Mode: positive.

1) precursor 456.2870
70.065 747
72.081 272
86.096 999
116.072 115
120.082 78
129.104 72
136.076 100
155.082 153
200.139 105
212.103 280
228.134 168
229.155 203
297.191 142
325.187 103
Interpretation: By mass alone: 86.096 C5H12N+, 72.081 C4H10N+, 70.065 C4H8N+. Formula: undetermined. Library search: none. tR 149 s.

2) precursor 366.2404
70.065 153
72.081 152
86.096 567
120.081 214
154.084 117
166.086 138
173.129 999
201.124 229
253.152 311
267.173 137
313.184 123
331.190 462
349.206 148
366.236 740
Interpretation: By mass alone: 120.081 C8H10N+, 86.096 C5H12N+, 72.081 C4H10N+, 70.065 C4H8N+. Formula: undetermined. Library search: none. tR 149 s.

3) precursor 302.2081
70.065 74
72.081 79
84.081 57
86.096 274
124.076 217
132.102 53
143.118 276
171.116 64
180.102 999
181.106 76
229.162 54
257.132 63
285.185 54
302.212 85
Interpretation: Best ion formula, uncertain: C19H28NO2+. tR 149 s.
Assigned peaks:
70.065: C4H8N+
72.081: C4H10N+
84.081: C5H10N+
86.096: C5H12N+
124.076: C7H10NO+
132.102: C6H14NO2+
171.116: C13H15+
180.102: C10H14NO2+
285.185: C19H25O2+ loss of NH3
302.212: precursor

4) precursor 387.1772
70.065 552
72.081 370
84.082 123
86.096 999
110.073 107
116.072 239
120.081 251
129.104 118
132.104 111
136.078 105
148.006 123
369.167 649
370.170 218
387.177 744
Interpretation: Neutral losses: H2O to 369.167. By mass alone: 120.081 C8H10N+, 86.096 C5H12N+, 84.082 C5H10N+, 72.081 C4H10N+, 70.065 C4H8N+. Formula: undetermined. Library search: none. tR 150 s.

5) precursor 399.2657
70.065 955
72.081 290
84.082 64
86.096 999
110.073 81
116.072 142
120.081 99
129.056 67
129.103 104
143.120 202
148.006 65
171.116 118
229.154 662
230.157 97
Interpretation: By mass alone: 120.081 C8H10N+, 86.096 C5H12N+, 84.082 C5H10N+, 72.081 C4H10N+, 70.065 C4H8N+. Formula: undetermined. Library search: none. tR 150 s.

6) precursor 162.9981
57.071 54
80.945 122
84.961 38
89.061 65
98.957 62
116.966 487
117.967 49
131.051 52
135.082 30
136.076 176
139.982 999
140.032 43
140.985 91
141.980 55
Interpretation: Likely inorganic or metal-containing ion. tR 150 s.

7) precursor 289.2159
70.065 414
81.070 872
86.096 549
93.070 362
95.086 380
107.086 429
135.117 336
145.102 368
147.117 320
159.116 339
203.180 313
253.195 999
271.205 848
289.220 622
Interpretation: Neutral losses: H2O to 271.205, 2 H2O to 253.195. By mass alone: 159.116 C12H15+, 147.117 C11H15+, 145.102 C11H13+, 135.117 C10H15+, 107.086 C8H11+, 95.086 C7H11+, 93.070 C7H9+, 86.096 C5H12N+, 81.070 C6H9+, 70.065 C4H8N+. Formula: undetermined. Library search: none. tR 150 s.

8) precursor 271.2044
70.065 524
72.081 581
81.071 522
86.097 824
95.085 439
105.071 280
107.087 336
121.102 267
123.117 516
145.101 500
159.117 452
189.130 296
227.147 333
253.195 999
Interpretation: Neutral losses: H2O to 253.195. By mass alone: 159.117 C12H15+, 145.101 C11H13+, 123.117 C9H15+, 107.087 C8H11+, 105.071 C8H9+, 95.085 C7H11+, 81.071 C6H9+, 70.065 C4H8N+. Formula: undetermined. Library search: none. tR 151 s.

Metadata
Source: Mus musculus
Instrument: Q-Exactive
Preparation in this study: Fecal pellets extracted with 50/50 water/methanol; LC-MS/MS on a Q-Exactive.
Run details: genotype: LDLR knockout; setting: In chamber; medium: high-fat diet; latitude and longitude as deposited: 32.84 N, 117.26 W; time: collection 8; extract: 50/50 water/methanol; material: feces; cage: 2; treatment: intermittent hypoxia (IHH); dose: 8 weeks
Project: Mouse Fecal Metabolites
